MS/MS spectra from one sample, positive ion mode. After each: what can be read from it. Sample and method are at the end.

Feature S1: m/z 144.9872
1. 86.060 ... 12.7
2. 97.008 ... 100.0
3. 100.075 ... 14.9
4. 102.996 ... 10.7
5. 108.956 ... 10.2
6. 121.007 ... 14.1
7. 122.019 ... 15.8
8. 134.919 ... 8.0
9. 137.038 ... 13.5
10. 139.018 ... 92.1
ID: Not annotated. Elutes at 347 s.

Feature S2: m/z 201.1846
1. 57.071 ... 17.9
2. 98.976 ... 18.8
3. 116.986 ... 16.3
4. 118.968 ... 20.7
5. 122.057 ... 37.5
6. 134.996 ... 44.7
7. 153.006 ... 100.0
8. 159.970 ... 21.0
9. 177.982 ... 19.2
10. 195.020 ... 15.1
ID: Not annotated. Elutes at 346 s.

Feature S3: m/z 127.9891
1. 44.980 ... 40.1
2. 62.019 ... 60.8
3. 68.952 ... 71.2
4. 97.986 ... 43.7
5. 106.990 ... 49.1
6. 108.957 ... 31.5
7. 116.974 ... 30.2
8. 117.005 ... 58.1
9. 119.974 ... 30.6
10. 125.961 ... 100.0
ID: Likely inorganic or metal-containing ion. Confidence 0.65. Elutes at 349 s.

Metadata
Organism: Stereospermum acuminatissimum
Study design: Dereplication of iridoid-type compounds in an extract of Stereospermum acuminatissimum using GNPS molecular networking.
Dataset: extraction of irridoids from stereospermum genus.
